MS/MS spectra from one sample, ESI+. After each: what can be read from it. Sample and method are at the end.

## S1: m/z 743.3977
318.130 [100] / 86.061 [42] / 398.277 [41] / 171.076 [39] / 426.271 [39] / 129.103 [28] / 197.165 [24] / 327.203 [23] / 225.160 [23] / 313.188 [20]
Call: Low-mass fragments fit 171.076 C7H11N2O3+, 86.061 C4H8NO+. Formula: undetermined. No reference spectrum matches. Retention 182 s.

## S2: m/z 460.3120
89.060 [100] C4H9O2+ / 133.086 [77] C6H13O3+ / 415.254 [53] C18H39O10+ (C2H7N lost) / 177.112 [42] C8H17O4+ / 460.312 [17] precursor / 76.906 [8] / 76.909 [7] / 221.141 [7] / 327.202 [6] C14H31O8+ (C6H15NO2 lost) / 87.044 [5] C4H7O2+
Call: [M+NH4]+ of C20H42O10; best candidate, uncertain: PEG-10EO, CCOCCOCCOCCOCCOCCOCCOCCOCCOCCO. Retention 187 s.
Structure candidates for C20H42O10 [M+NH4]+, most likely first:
PEG-10EO, CCOCCOCCOCCOCCOCCOCCOCCOCCOCCO, p=53%
not listed, p=47%

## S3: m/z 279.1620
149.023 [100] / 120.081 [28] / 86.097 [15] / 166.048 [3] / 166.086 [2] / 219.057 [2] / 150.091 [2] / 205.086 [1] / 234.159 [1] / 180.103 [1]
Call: Low-mass fragments fit 86.097 C5H12N+. Possible markers: 86.097 (leucine or isoleucine immonium). Formula: undetermined. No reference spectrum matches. Retention 404 s.

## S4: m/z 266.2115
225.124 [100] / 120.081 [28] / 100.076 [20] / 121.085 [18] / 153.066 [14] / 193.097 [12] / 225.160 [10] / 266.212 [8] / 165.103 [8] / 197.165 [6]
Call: Formula: undetermined. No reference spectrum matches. Retention 392 s.

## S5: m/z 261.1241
120.081 [100] / 261.124 [59] precursor / 86.061 [16] C4H8NO+ (C10H9NO2 lost) / 136.076 [15] C8H10NO+ (C6H7NO2 lost) / 86.097 [13] C5H12N+ (C9H5NO3 lost) / 215.118 [13] C13H15N2O+ (CH2O2 lost) / 187.123 [10] C12H15N2+ (C2H2O3 lost) / 188.143 [7] / 194.941 [7] / 114.055 [7] C5H8NO2+ (C9H9NO lost)
Call: [M+H]+ of C14H16N2O3; probably cyclo(-L-Phe-D-6-Hyp), O=C1C(Cc2ccccc2)N=C(O)C2(O)CCCN12 or a near isomer. Retention 159 s.
Structure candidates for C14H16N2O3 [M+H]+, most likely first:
cyclo(Phe-4-Hyp), O=C1C(Cc2ccccc2)N=C(O)C2CC(O)CN12, p=30%
cyclo(-L-Phe-D-6-Hyp), O=C1C(Cc2ccccc2)N=C(O)C2(O)CCCN12, p=22%
O=C1NC(Cc2ccccc2)C(=O)N2CCC(O)C12, p=8%
3S-hydroxylcyclo(S-Pro-S-Phe), O=C1NC(Cc2ccccc2)C(=O)N2C(O)CCC12, p=6%
not listed, p=34%

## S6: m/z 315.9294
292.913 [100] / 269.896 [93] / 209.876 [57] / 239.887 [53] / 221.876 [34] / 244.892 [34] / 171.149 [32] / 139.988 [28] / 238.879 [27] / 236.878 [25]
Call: Reads as inorganic or metal-containing ion. Retention 530 s.

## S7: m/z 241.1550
241.155 [100] precursor / 100.076 [65] C5H10NO+ (C7H11NO2 lost) / 181.134 [40] C10H17N2O+ (C2H4O2 lost) / 195.113 [24] C10H15N2O2+ (C2H6O lost) / 209.128 [20] C11H17N2O2+ (CH4O lost) / 98.061 [15] C5H8NO+ (C7H13NO2 lost) / 223.108 [13] / 128.071 [13] C6H10NO2+ (C6H11NO lost) / 200.149 [12] / 213.160 [11] C11H21N2O2+ (CO lost)
Call: Ion C12H21N2O3+, likely [M+H]+ of C12H20N2O3; structure open. Class: Carboxylic acids and derivatives. Retention 407 s.
Structure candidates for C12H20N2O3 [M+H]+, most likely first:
Gallaecimonamide B, COC12CCCN1C(=O)C(CC(C)C)NC2=O, p=21%
Methylcordysinin A, COC1CCC2C(=O)NC(CC(C)C)C(=O)N12, p=13%
not listed, p=66%

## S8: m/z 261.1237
261.125 [100] precursor / 120.081 [99] / 136.076 [25] C8H10NO+ (C6H7NO2 lost) / 86.061 [22] C4H8NO+ (C10H9NO2 lost) / 215.118 [21] C13H15N2O+ (CH2O2 lost) / 197.129 [18] / 86.097 [12] C5H12N+ (C9H5NO3 lost) / 187.123 [11] C12H15N2+ (C2H2O3 lost) / 233.127 [11] / 107.049 [9] C7H7O+ (C7H10N2O2 lost)
Call: [M+H]+ of C14H16N2O3; probably cyclo(-L-Phe-D-6-Hyp), O=C1C(Cc2ccccc2)N=C(O)C2(O)CCCN12 or a near isomer. Retention 496 s.
Structure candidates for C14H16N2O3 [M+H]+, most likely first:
cyclo(Phe-4-Hyp), O=C1C(Cc2ccccc2)N=C(O)C2CC(O)CN12, p=30%
cyclo(-L-Phe-D-6-Hyp), O=C1C(Cc2ccccc2)N=C(O)C2(O)CCCN12, p=22%
O=C1NC(Cc2ccccc2)C(=O)N2CCC(O)C12, p=8%
3S-hydroxylcyclo(S-Pro-S-Phe), O=C1NC(Cc2ccccc2)C(=O)N2C(O)CCC12, p=6%
not listed, p=34%

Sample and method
Acquired on: Q Exactive
Run type: blank
Project: Altermonas Iron Limiting Media Metabolomic Profling
